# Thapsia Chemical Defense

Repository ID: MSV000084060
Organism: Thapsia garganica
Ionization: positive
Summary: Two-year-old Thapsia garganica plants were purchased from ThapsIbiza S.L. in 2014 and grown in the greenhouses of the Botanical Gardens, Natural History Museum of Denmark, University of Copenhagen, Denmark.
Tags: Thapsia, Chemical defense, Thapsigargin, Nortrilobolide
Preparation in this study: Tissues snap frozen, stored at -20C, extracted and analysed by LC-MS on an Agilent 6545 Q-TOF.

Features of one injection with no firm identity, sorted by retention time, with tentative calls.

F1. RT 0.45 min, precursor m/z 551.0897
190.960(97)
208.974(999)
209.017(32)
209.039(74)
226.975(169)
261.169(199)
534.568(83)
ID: Likely inorganic or metal-containing ion. Confidence 0.65.

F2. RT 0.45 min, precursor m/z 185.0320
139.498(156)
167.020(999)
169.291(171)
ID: The ion is C5H10KN2O3+. This ion alone may not settle the call.

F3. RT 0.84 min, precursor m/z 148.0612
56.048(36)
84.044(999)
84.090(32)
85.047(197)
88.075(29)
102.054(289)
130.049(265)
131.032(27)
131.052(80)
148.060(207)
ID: Neutral losses: CH2O2 to 102.054, CH2O2 + H2O to 84.044. Fragments with one fitting formula: 130.049 C5H8NO3+, 102.054 C4H8NO2+, 84.044 C4H6NO+. Commonly read as 84.044 (glutamate or glutamine fragment), though other structures fit. No confident formula. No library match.

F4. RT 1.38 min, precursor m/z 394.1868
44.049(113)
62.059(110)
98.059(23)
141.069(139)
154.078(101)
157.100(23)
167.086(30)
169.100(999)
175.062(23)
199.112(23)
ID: Fragments with one fitting formula: 169.100 C13H13+, 141.069 C11H9+, 44.049 C2H6N+. No confident formula. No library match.

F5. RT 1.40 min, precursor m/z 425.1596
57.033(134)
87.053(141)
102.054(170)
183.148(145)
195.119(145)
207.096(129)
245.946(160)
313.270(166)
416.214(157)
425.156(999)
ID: Fragments with one fitting formula: 102.054 C4H8NO2+, 57.033 C3H5O+. No confident formula. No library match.

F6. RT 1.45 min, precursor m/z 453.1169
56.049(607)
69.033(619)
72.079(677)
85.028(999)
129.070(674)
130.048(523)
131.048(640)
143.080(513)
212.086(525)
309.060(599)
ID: Fragments with one fitting formula: 129.070 C10H9+, 85.028 C4H5O2+, 69.033 C4H5O+. No confident formula. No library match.

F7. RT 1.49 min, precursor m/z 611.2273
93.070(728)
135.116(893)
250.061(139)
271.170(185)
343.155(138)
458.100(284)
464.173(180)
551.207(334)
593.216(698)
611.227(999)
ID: Neutral losses: H2O to 593.216. Fragments with one fitting formula: 135.116 C10H15+, 93.070 C7H9+. No confident formula. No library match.

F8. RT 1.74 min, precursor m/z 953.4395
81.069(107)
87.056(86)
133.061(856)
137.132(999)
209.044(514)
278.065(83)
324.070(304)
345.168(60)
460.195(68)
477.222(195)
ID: Fragments with one fitting formula: 137.132 C10H17+, 87.056 C3H7N2O+, 81.069 C6H9+. No confident formula. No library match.

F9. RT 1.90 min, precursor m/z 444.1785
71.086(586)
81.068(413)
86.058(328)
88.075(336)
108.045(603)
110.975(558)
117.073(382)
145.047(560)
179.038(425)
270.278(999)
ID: Ion formula probably C22H31KNO6+. This ion alone may not settle the call. Some main peaks are unassigned, so the spectrum may be mixed.

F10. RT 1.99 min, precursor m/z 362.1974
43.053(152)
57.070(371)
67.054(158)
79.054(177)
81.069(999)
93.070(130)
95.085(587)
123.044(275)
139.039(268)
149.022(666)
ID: Ion formula probably C20H28NO5+. A better scan would help confirm this. Confidence 0.87.

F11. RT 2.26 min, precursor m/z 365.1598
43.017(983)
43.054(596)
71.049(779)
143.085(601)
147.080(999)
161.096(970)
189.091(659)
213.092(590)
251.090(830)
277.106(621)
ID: C19H25O7+; most likely C19H24O7 as [M+H]+. No structure assigned. Confidence 0.84.

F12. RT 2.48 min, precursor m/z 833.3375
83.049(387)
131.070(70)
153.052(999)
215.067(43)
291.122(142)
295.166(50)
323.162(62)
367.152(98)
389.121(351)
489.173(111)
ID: Fragments with one fitting formula: 131.070 C6H11O3+, 83.049 C5H7O+. No confident formula. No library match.

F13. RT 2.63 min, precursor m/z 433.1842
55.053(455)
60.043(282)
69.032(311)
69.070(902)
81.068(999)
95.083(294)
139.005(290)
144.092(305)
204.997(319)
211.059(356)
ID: Fragments with one fitting formula: 69.070 C5H9+. No confident formula. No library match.

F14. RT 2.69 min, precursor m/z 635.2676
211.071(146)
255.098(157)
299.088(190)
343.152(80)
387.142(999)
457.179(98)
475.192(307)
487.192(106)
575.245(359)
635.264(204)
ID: Neutral losses: C2H4O2 to 575.245. Fragment formulas: 487.192 C24H32NaO9+, 475.192 C23H32NaO9+, 387.142 C21H23O7+, 343.152 C20H23O5+, 299.088 C15H16NaO5+, 255.098 C14H16NaO3+. C30H44NaO13+; most likely C30H44O13 as [M+Na]+. No structure assigned. Confidence 0.71.

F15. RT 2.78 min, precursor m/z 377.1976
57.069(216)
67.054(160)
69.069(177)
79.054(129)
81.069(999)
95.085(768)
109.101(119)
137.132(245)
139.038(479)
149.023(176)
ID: Assigned ions: 139.038 C7H7O3+, 95.085 C7H11+, 81.069 C6H9+. C21H29O6+; most likely C21H28O6 as [M+H]+. No structure assigned. Confidence 0.81.

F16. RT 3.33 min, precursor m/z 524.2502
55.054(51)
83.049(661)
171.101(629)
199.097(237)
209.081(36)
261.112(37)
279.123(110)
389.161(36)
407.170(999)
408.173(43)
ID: Ion formula probably C26H38NO10+. Confidence 0.89.

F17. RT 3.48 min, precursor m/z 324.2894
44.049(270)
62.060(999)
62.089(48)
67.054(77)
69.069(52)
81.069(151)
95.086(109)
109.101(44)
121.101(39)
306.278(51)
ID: Assigned ions: 62.060 C2H8NO+, 44.049 C2H6N+. A weak lead: NAE 18:2, C20H37NO2, [M+H]+. Confidence 0.90.

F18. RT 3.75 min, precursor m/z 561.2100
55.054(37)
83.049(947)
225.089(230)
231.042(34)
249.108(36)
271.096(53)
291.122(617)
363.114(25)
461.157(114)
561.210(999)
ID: C27H38KO10+; most likely C27H38O10 as [M+K]+. No structure assigned. Confidence 0.75.
Structure candidates for C27H38O10 [M+K]+, most likely first: Neohelmanthicin C, CC=C(C)C(=O)OC(c1cc(OC)c2c(c1)OCO2)C(C)OC(=O)C(C)(O)C(C)OC(=O)CCCCC: 50% | not listed: 50%

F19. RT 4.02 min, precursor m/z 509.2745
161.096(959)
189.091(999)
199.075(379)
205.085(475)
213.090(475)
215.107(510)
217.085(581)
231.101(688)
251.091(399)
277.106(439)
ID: Ion formula probably C27H41O9+. Possibly formed in the source. Confidence 0.77.

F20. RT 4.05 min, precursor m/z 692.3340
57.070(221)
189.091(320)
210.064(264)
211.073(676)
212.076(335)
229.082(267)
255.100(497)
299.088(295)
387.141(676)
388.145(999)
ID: Ion formula probably C34H52NaO13+. What was isolated is the M+1 isotope of that ion. Confidence 0.78.

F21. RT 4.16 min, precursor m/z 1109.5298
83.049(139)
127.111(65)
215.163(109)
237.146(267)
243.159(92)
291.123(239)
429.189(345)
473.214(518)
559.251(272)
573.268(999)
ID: Fragments with one fitting formula: 127.111 C8H15O+, 83.049 C5H7O+. No confident formula. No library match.

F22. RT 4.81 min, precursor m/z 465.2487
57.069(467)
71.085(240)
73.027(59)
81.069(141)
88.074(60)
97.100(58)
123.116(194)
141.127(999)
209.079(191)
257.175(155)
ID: Fragments with one fitting formula: 141.127 C9H17O+, 123.116 C9H15+, 71.085 C5H11+. No confident formula. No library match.

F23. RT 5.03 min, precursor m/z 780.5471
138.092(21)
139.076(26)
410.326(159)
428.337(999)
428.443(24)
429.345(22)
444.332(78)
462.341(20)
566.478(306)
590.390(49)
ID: Fragment formulas: 590.390 C30H56NO10+, 566.478 C34H64NO5+, 444.332 C24H46NO6+, 410.326 C24H44NO4+. Ion formula probably C40H78NO13+.

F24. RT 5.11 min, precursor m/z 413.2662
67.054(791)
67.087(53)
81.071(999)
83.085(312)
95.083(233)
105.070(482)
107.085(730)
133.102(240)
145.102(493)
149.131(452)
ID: C24H38NaO4+; most likely C24H38O4 as [M+Na]+. No structure assigned. Confidence 0.82.
Structure candidates for C24H38O4 [M+Na]+, most likely first: 3a,7k-chenodeoxy-cholic-acid, CC(CCC(=O)O)C1CCC2C3C(=O)CC4CC(O)CCC4(C)C3CCC12C: 23% | 12-Ketolithocholic acid, CC(CCC(=O)O)C1CCC2C3CCC4CC(O)CCC4(C)C3CC(=O)C12C: 17% | 12alpha-hydroxy-3-oxo-5beta-cholan-24-oate, CC(CCC(=O)O)C1CCC2C3CCC4CC(=O)CCC4(C)C3CC(O)C12C: 11% | Apocholic acid, CC(CCC(=O)O)C1CCC2=C3CCC4CC(O)CCC4(C)C3CC(O)C21C: 10% | CC(CCC(=O)O)C1CCC2C3CC(=O)C4CC(O)CCC4(C)C3CCC12C: 4% | not listed: 35%

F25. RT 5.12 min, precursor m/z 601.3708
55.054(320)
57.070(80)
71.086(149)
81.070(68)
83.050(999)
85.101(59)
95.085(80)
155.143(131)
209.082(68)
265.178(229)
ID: Fragments with one fitting formula: 95.085 C7H11+, 71.086 C5H11+, 55.054 C4H7+. No confident formula. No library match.

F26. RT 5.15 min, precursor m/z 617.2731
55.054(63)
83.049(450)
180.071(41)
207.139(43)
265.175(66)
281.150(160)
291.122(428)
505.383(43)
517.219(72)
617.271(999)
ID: Fragments with one fitting formula: 83.049 C5H7O+, 55.054 C4H7+. No confident formula. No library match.

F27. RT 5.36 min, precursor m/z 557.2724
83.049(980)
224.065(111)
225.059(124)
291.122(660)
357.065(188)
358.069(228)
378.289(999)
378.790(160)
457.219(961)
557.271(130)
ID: Ion formula probably C29H42NaO9+. A better scan would help confirm this. Confidence 0.66.

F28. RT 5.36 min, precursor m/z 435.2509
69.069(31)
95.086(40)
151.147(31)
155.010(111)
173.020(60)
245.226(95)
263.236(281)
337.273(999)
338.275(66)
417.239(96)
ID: Neutral losses: H3PO4 to 337.273. Peaks explained: 417.239 C21H38O6P+, 337.273 C21H37O3+, 263.236 C18H31O+, 155.010 C3H8O5P+. A weak lead: LPA 18:2, C21H39O7P, [M+H]+. Confidence 0.53.

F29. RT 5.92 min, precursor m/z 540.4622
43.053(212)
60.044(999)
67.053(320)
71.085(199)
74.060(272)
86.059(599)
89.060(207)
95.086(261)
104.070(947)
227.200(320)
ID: Fragments: 104.070 C4H10NO2+, 86.059 C4H8NO+, 60.044 C2H6NO+. Ion formula probably C32H62NO5+. Confidence 0.59.

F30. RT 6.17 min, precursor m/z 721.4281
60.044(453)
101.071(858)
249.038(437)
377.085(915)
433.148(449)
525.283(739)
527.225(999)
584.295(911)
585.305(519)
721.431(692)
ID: Fragments with one fitting formula: 101.071 C4H9N2O+, 60.044 C2H6NO+. No confident formula. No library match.

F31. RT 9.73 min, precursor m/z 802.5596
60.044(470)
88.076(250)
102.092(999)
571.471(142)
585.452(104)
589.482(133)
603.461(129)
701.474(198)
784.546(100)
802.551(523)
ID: Neutral losses: H2O to 784.546. Fragments with one fitting formula: 88.076 C4H10NO+, 60.044 C2H6NO+. No confident formula. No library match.

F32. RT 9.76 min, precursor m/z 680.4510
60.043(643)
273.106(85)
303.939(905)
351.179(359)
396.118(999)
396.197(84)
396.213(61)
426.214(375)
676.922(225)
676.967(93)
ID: Ion formula probably C34H67NO10P+. A better scan would help confirm this.
